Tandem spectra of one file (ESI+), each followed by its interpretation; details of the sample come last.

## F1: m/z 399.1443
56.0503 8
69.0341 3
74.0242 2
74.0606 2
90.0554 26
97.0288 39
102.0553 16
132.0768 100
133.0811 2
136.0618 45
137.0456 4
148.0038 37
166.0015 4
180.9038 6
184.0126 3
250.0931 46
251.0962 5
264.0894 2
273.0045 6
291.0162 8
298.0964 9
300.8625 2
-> Ion C15H23N6O5S+, likely [M]+ of C15H23N6O5S; structure open. RT 19 s.
Ranked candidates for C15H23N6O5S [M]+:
  S-adenosyl-L-methionine, C[S+](CCC(N)C(=O)O)CC1OC(n2cnc3c(N)ncnc32)C(O)C1O (0.30)
  C[S+](CCC(N)C(=O)O)C(O)C1OC(n2cnc3c(N)ncnc32)CC1O (0.04)
  other (0.66)
Annotated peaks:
  298.0964 C11H16N5O3S+
  273.0045 C6H5N6O5S+
  250.0931 C10H12N5O3+
  132.0768 C4H10N3O2+
  102.0553 C4H8NO2+
  97.0288 C5H5O2+
  90.0554 C3H8NO2+
  56.0503 C3H6N+

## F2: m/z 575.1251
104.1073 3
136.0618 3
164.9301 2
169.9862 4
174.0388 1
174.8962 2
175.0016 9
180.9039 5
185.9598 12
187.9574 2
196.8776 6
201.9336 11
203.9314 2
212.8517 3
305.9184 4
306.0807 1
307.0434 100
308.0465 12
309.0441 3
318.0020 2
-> Formula: undetermined. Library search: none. RT 20 s.

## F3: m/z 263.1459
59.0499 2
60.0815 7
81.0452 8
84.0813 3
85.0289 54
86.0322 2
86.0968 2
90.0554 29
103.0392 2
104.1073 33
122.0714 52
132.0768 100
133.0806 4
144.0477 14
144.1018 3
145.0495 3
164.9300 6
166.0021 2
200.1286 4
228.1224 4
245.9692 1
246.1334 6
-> [2M+H]+ of C4H9N3O2; best candidate, uncertain: Creatine, CN(CC(=O)O)C(=N)N. Another ion of the same compound would help confirm this. RT 19 s.
Annotated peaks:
  132.0768 C4H10N3O2+
  122.0714 C6H8N3+
  104.1073 C5H14NO+
  90.0554 C3H8NO2+
  85.0289 C4H5O2+
  81.0452 C4H5N2+
  60.0815 C3H10N+

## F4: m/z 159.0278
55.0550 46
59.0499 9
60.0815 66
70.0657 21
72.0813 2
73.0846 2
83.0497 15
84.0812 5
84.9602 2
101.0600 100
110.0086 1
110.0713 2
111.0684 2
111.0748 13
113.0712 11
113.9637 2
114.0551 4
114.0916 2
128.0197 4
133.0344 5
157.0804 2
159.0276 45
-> Fragments with one fitting formula: 83.0497 C5H7O+, 59.0499 C3H7O+, 55.0550 C4H7+. Formula: undetermined. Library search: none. RT 19 s.

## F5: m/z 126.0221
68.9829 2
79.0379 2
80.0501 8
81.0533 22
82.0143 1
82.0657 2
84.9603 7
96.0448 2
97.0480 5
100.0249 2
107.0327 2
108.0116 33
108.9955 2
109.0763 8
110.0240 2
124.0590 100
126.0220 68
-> Composition C2H8NO3S+; not identified further. Some main peaks are unassigned, so the spectrum may be mixed. RT 19 s.

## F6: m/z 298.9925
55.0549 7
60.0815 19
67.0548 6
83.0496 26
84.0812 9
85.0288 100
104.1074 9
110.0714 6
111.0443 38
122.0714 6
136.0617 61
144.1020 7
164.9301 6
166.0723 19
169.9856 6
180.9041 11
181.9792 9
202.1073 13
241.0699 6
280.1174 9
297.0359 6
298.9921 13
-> Fragments with one fitting formula: 85.0288 C4H5O2+, 84.0812 C5H10N+, 83.0496 C5H7O+, 67.0548 C5H7+, 60.0815 C3H10N+, 55.0549 C4H7+. Formula: undetermined. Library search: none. RT 21 s.

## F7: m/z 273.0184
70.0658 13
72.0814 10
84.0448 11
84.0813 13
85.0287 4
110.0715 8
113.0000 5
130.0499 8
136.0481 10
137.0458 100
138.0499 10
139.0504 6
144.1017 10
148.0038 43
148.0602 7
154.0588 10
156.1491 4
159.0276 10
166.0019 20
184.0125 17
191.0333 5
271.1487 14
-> [2M+Na]+ of C2H7NO3S, probably Taurine, NCCS(=O)(=O)O. Another ion of the same compound would help confirm this. RT 20 s.
Annotated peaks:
  148.0038 C2H7NNaO3S+
  137.0458 C4H9O5+
  85.0287 C4H5O2+
  84.0448 C4H6NO+
  72.0814 C4H10N+
  70.0658 C4H8N+

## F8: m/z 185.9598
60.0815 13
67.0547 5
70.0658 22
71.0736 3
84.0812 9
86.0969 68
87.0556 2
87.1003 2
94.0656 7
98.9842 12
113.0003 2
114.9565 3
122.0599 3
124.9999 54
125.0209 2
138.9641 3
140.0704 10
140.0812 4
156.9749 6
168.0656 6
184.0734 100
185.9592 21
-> Likely inorganic or metal-containing ion. A better scan would help confirm this. RT 20 s.

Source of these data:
Organism or sample type: Mus musculus
Acquired on: Q Exactive
Preparation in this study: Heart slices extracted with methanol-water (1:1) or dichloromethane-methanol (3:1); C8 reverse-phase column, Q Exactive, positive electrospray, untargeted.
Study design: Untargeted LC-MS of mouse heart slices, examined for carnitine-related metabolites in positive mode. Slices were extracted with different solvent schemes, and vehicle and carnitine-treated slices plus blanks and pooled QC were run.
Sample: material: heart slices; method: C8 column, positive mode, Q Exactive; extract: dichloromethane-methanol (3:1)
Title: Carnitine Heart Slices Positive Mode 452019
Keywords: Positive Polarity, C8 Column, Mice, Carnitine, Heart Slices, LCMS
